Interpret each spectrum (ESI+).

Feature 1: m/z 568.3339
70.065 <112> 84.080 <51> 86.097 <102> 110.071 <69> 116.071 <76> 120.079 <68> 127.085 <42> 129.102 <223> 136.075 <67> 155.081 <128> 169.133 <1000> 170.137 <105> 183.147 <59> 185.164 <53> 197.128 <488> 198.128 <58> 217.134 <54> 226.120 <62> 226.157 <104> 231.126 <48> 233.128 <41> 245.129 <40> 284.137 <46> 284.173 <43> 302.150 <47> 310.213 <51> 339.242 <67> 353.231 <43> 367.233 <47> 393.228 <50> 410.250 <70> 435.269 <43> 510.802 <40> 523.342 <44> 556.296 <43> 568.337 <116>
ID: Low-mass fragments fit 116.071 C5H10NO2+, 110.071 C5H8N3+, 86.097 C5H12N+, 84.080 C5H10N+, 70.065 C4H8N+. RT 250 s.

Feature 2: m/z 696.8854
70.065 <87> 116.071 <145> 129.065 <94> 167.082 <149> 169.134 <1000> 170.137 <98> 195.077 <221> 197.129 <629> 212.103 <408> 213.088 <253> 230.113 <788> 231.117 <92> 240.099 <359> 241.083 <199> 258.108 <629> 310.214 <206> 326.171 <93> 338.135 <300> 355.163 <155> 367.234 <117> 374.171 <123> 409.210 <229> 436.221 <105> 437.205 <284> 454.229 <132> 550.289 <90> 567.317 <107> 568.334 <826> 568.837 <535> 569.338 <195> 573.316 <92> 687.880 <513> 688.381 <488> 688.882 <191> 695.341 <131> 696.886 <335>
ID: Low-mass fragments fit 129.065 C5H9N2O2+, 116.071 C5H10NO2+, 70.065 C4H8N+. RT 252 s.

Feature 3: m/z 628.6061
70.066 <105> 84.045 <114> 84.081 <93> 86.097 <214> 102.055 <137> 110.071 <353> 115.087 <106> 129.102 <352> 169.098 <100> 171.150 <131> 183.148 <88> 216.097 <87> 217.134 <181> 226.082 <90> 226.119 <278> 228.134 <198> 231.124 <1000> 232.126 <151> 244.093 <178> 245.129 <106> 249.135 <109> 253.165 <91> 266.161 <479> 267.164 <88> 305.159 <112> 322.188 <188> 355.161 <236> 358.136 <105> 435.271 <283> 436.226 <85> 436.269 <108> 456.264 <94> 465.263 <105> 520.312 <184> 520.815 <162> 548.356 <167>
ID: Low-mass fragments fit 171.150 C9H19N2O+, 115.087 C5H11N2O+, 110.071 C5H8N3+, 102.055 C4H8NO2+, 86.097 C5H12N+, 84.081 C5H10N+, 84.045 C4H6NO+, 70.066 C4H8N+. RT 247 s.

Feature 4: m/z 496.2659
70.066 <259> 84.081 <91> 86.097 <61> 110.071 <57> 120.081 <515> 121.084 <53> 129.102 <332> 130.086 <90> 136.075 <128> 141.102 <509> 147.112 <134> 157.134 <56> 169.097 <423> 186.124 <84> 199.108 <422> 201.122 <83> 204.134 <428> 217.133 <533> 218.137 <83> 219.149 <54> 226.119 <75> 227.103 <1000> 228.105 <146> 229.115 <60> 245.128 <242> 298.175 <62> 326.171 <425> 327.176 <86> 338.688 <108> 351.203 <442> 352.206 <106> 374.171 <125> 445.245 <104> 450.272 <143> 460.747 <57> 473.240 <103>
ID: Low-mass fragments fit 147.112 C6H15N2O2+, 120.081 C8H10N+, 110.071 C5H8N3+, 86.097 C5H12N+, 84.081 C5H10N+, 70.066 C4H8N+. Ranked ion formulas (unconfirmed): C24H38N3O8+ 0.17. RT 243 s.

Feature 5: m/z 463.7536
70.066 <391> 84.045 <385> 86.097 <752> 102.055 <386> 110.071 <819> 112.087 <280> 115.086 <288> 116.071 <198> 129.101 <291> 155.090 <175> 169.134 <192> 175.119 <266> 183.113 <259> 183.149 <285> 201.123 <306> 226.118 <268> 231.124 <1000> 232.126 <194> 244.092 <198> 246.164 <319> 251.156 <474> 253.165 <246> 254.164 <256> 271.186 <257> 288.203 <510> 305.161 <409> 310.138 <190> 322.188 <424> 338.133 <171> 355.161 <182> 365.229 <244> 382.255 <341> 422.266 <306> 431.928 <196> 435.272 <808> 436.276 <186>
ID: Low-mass fragments fit 169.134 C9H17N2O+, 116.071 C5H10NO2+, 115.086 C5H11N2O+, 112.087 C5H10N3+, 110.071 C5H8N3+, 102.055 C4H8NO2+, 86.097 C5H12N+, 84.045 C4H6NO+. RT 251 s.

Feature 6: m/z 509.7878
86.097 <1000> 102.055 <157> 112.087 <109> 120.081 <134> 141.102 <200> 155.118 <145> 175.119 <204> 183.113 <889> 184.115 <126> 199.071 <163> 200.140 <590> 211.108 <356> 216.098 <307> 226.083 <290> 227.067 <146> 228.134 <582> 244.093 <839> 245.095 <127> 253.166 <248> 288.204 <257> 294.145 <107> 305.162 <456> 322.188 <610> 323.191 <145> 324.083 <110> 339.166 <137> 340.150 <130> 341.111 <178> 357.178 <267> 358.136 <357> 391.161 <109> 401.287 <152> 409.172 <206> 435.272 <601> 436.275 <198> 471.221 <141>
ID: Low-mass fragments fit 120.081 C8H10N+, 112.087 C5H10N3+, 102.055 C4H8NO2+, 86.097 C5H12N+. RT 252 s.

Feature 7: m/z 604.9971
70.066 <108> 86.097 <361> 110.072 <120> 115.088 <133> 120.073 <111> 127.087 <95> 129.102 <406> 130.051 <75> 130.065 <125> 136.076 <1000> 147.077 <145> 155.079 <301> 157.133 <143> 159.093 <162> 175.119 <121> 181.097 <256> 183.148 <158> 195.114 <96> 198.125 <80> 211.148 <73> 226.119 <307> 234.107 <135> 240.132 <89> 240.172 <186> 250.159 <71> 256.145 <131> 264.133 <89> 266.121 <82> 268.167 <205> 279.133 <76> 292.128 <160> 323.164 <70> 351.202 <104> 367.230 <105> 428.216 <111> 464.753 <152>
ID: Low-mass fragments fit 147.077 C5H11N2O3+, 130.065 C9H8N+, 86.097 C5H12N+, 70.066 C4H8N+. RT 250 s.

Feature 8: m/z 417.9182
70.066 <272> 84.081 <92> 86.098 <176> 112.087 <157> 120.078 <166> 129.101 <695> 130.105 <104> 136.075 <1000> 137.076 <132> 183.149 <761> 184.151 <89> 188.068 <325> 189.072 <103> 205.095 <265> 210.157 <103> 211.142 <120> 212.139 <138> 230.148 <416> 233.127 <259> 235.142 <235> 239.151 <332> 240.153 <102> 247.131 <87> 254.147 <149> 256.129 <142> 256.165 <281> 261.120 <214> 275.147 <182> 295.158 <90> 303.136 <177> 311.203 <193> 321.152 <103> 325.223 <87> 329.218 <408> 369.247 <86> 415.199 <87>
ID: Low-mass fragments fit 112.087 C5H10N3+, 84.081 C5H10N+. RT 241 s.

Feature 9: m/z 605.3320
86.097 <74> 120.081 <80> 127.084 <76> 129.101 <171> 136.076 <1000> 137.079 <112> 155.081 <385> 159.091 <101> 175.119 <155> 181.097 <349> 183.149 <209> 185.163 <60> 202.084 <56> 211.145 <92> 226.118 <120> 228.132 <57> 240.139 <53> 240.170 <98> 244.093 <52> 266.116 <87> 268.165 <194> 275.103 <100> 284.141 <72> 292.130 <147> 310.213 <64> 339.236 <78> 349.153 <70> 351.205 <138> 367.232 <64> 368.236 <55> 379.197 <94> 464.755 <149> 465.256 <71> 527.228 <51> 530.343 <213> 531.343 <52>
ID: Low-mass fragments fit 159.091 C10H11N2+, 120.081 C8H10N+, 86.097 C5H12N+. RT 249 s.

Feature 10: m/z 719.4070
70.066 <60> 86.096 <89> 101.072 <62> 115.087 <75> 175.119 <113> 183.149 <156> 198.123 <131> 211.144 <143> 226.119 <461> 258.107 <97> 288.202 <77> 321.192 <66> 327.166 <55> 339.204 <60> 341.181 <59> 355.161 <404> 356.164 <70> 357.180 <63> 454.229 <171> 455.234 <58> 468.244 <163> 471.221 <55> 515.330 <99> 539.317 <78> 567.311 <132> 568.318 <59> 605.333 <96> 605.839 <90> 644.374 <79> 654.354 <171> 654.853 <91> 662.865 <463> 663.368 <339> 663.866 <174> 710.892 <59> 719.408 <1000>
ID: Neutral losses: C2H5NO2 to 644.374. Low-mass fragments fit 115.087 C5H11N2O+, 86.096 C5H12N+, 70.066 C4H8N+. RT 246 s.

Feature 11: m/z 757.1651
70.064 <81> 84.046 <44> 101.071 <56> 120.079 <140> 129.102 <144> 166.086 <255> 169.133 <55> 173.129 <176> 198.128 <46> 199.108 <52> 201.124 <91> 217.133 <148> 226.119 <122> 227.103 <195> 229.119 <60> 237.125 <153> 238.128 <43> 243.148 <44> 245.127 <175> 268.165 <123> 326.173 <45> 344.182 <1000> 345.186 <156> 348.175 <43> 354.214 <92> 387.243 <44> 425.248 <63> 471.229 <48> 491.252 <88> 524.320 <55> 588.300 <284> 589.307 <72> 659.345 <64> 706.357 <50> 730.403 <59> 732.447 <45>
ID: Low-mass fragments fit 101.071 C4H9N2O+, 70.064 C4H8N+. RT 250 s.

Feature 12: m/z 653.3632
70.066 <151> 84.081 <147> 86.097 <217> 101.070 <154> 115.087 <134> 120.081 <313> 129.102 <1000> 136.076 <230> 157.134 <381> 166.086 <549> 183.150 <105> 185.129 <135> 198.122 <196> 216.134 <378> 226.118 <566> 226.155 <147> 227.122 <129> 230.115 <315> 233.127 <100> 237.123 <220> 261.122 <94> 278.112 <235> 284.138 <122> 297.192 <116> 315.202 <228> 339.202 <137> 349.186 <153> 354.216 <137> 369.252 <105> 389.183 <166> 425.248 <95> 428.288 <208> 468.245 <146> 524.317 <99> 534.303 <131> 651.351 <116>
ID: Low-mass fragments fit 136.076 C8H10NO+, 120.081 C8H10N+, 115.087 C5H11N2O+, 86.097 C5H12N+, 84.081 C5H10N+, 70.066 C4H8N+. RT 245 s.

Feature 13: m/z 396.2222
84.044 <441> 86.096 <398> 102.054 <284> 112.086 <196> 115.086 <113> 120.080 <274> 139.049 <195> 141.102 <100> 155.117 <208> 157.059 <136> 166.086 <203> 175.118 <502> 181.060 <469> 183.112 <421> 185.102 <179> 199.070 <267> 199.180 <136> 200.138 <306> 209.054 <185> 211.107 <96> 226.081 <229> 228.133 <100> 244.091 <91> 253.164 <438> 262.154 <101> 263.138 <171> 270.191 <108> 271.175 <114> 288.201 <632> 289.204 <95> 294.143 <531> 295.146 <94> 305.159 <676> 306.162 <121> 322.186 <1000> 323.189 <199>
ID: Neutral losses: C3H9NO2 to 305.159. Low-mass fragments fit 120.080 C8H10N+, 115.086 C5H11N2O+, 112.086 C5H10N3+, 102.054 C4H8NO2+, 86.096 C5H12N+, 84.044 C4H6NO+. RT 241 s.

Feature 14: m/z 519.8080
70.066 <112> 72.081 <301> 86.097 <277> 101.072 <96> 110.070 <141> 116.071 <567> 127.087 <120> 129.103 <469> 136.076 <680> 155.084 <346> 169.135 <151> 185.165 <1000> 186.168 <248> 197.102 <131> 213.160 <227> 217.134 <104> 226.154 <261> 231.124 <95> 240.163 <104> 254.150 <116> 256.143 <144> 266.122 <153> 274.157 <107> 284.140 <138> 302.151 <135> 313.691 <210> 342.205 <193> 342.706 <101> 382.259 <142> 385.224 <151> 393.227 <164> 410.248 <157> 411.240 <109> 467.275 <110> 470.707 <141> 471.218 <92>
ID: Low-mass fragments fit 169.135 C9H17N2O+, 136.076 C8H10NO+, 127.087 C6H11N2O+, 116.071 C5H10NO2+, 110.070 C5H8N3+, 86.097 C5H12N+, 72.081 C4H10N+, 70.066 C4H8N+. RT 244 s.

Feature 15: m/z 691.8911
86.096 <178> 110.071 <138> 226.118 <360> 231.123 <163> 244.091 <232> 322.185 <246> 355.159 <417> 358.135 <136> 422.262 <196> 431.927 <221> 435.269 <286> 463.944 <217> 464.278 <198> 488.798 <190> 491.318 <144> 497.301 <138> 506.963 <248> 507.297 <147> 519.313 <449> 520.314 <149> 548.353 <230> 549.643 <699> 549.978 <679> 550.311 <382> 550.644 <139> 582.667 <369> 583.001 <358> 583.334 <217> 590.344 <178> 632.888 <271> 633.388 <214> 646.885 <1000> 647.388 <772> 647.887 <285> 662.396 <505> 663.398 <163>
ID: Low-mass fragments fit 110.071 C5H8N3+, 86.096 C5H12N+. RT 241 s.

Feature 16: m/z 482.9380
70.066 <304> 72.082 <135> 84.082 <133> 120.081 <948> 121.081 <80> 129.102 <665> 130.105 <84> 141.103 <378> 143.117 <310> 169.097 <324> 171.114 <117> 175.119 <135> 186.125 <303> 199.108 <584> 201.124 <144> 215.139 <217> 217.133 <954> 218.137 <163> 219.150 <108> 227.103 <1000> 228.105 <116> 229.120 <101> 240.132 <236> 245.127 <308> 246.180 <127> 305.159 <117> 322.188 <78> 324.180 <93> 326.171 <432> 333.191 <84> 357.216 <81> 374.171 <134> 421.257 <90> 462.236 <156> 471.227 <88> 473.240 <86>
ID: Low-mass fragments fit 141.103 C7H13N2O+, 120.081 C8H10N+, 70.066 C4H8N+. RT 244 s.

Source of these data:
Source given for the study: food fermentation metagenome
Mass spectrometer: maXis
Preparation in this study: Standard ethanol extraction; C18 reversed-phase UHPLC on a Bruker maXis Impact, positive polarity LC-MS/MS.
Extract: ethanol
Method: C18 RP-UHPLC, positive, maXis Impact
Material: bloomy cheese
Food category: Cheese_blend_of_milks_soft_bloomy
Project: GFOP - Food - Plate7 cheese
MassIVE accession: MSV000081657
